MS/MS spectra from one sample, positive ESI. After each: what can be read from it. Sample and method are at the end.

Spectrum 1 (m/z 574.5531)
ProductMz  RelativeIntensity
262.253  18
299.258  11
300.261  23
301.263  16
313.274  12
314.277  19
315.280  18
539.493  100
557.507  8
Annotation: Tentative composition C38H72NO2+. Much of the strong signal is not assigned to this ion. RT = 7.6 min

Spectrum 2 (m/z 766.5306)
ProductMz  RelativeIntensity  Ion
102.128  10  C6H16N+
103.129  4
339.289  7  C21H39O3+
361.272  4  C23H37O3+
375.294  5
497.267  4  C26H42O7P+
553.342  7
609.395  14  C34H58O7P+
625.519  100  C41H69O4+
664.459  7
665.456  38  C38H66O7P+
Annotation: Tentative composition C43H77NO8P+. Confidence 0.51. RT = 7.6 min

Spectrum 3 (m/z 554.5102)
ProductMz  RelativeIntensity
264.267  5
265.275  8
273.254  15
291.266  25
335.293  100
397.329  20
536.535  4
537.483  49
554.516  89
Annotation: Precursor loses NH3 to 537.483. Candidate ion formulas, none certain: C34H68NO4+, score 0.77. If right, neutral C34H64O4, [M+NH4]+. Assuming C34H68NO4+: assigned ions: 537.483 C34H65O4+, 397.329 C24H45O4+, 291.266 C20H35O+, 264.267 C18H34N+. RT = 7.8 min

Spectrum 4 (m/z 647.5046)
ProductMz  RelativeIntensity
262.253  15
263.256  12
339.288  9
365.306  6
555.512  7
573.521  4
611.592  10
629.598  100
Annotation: Tentative composition C38H72KO5+. This ion alone may not settle the call. RT = 8.2 min

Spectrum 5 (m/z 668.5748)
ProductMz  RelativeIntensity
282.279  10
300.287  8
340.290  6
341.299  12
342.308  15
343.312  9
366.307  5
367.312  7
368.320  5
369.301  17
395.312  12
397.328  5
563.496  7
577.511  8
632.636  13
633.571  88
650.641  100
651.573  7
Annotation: Tentative composition C40H78NO6+. This spectrum alone may not be enough to confirm it. RT = 8.7 min

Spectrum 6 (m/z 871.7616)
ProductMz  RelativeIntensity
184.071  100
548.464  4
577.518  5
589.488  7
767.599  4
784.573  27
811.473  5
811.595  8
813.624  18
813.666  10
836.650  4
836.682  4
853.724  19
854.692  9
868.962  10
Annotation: Tentative composition C51H104N2O6P+. RT = 8.8 min

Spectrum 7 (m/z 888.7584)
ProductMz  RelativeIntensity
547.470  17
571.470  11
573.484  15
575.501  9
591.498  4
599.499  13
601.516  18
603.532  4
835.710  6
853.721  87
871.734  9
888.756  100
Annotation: Precursor loses NH3 to 871.734, H2O + NH3 to 853.721. RT = 9.0 min

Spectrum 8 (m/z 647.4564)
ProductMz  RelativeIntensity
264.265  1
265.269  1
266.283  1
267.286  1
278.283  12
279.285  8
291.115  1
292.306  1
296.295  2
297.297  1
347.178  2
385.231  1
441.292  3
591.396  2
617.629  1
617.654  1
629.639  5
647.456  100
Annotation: Tentative composition C42H64O3P+. RT = 9.0 min

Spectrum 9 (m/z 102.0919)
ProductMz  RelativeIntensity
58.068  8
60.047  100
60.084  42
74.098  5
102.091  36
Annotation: Tentative composition C5H12NO+. RT = 9.2 min

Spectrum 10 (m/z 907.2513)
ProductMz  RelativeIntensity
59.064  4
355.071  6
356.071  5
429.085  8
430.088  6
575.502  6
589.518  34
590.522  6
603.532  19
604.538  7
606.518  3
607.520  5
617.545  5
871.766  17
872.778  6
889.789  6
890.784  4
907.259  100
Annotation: Reads as siloxane background ion. A better scan would help confirm this. Confidence 0.92. RT = 9.4 min

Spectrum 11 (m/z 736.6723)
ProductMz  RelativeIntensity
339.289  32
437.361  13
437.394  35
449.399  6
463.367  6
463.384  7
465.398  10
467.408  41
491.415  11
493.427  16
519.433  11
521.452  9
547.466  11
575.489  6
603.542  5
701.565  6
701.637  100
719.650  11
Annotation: Precursor loses NH3 to 719.650, H2O + NH3 to 701.637. RT = 9.4 min

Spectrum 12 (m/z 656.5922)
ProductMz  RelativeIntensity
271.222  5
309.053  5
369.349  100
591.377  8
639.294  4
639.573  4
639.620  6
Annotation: Candidate ion formulas, none certain: C43H78NO3+, score 0.78. If right, neutral C43H77NO3, [M+H]+. Assuming C43H78NO3+: main product ions: 639.573 C43H75O3+, 369.349 C27H45+. RT = 9.5 min

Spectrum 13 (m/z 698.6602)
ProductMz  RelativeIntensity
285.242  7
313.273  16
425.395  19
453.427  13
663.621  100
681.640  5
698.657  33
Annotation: The ion is C43H88NO5+. RT = 9.6 min

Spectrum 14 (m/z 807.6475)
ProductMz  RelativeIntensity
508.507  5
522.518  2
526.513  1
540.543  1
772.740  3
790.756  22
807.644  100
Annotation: Tentative composition C50H88NaO6+. This ion alone may not settle the call. RT = 9.6 min

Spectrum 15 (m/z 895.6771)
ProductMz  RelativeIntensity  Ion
550.488  8
575.498  20  C35H68NaO4+
576.503  35
577.515  25
578.520  52
579.524  12
580.532  14
594.513  13
595.515  12
596.521  12
603.528  6  C37H72NaO4+
604.534  11
605.547  45
606.551  100
621.533  12
622.539  13
860.768  31
878.780  32
Annotation: Tentative composition C57H92NaO6+. RT = 9.7 min

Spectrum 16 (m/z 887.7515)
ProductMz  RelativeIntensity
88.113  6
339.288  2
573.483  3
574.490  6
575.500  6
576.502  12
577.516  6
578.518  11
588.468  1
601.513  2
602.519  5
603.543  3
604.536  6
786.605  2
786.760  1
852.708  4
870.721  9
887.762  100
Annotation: Tentative composition C55H100NO7+. The selected precursor is its M+1 isotope peak. Confidence 0.74. RT = 9.8 min

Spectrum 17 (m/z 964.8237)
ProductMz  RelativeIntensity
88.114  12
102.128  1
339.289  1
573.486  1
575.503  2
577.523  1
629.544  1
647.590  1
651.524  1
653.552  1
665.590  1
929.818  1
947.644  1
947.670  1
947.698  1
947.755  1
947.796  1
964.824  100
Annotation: Tentative composition C62H110NO6+. RT = 10.0 min

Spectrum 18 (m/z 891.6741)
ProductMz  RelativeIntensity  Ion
88.114  90
89.117  10
577.515  56
578.519  100  C39H71K+•
603.529  11  C41H72K+
604.533  23  C41H73K+•
605.541  5  C41H74K+
606.549  14  C41H75K+•
874.756  14
891.667  25
Annotation: Tentative composition C55H96KO6+. RT = 10.1 min

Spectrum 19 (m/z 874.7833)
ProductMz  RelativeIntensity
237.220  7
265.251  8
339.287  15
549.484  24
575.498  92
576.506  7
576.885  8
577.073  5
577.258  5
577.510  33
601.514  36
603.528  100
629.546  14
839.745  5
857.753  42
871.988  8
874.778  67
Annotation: The ion is C55H104NO6+. This ion alone may not settle the call. RT = 10.4 min

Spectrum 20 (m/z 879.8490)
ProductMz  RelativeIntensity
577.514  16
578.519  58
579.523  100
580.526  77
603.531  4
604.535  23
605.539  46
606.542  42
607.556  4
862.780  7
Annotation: Tentative composition C56H112NO5+. The selected precursor is its M+1 isotope peak. RT = 10.6 min

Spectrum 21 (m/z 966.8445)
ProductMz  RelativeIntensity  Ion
339.291  1  C21H39O3+
589.517  2  C38H69O4+
603.528  8
615.529  3
617.547  2  C40H73O4+
629.545  3  C41H73O4+
631.560  4
639.529  1
641.547  3  C42H73O4+
643.561  9  C42H75O4+
655.556  1  C42H73NO4+•
667.561  10  C44H75O4+
679.559  2
681.574  2  C44H75NO4+•
693.570  1  C45H75NO4+•
931.803  1  C62H107O5+
949.812  11
966.840  100  C62H112NO6+ (precursor)
Annotation: The ion is C62H112NO6+. Likely class: Glycerolipids. Confidence 0.98. RT = 10.7 min

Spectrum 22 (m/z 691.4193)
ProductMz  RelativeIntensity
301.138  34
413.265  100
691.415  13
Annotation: Tentative composition C40H60NaO8+. A better scan would help confirm this. Confidence 0.67. RT = 11.2 min

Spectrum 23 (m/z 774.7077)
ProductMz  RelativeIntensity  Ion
369.350  100  C27H45+
757.678  15
774.707  48  C53H92NO2+ (precursor)
Annotation: Tentatively the lipid CE 26:4 (C53H88O2, [M+NH4]+). Confidence 0.65. RT = 11.3 min

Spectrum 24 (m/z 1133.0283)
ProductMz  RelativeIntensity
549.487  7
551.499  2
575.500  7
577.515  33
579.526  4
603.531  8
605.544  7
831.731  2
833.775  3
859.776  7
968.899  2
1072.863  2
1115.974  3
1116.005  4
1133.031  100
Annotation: The ion is C71H138NO8+. RT = 11.5 min

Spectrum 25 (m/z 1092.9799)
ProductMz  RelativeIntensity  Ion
325.289  1  C24H37+
339.284  1
343.296  1
451.416  1  C29H55O3+
655.558  1
681.580  6  C45H77O4+
687.626  2  C45H83O4+
709.604  2  C46H79NO4+•
715.656  12  C47H87O4+
741.670  3  C49H89O4+
767.679  1
769.714  1
793.698  6  C52H91NO4+•
1007.893  4  C66H119O6+
1034.910  1  C67H120NO6+
1071.926  1
1075.949  13
1092.981  100  C71H130NO6+ (precursor)
Annotation: The ion is C71H130NO6+. Confidence 0.97. RT = 11.7 min

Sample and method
Organism: Homo sapiens
Medium: delipidated serum DMEM
Time: 24 hours
Material: cells
Treatment: BSA-oleic acid
Method: positive mode QTOF
Strain: HuH-7_Lok
Genotype: TM6SF2 wild type overexpression
Dose: 200 uM
Dataset: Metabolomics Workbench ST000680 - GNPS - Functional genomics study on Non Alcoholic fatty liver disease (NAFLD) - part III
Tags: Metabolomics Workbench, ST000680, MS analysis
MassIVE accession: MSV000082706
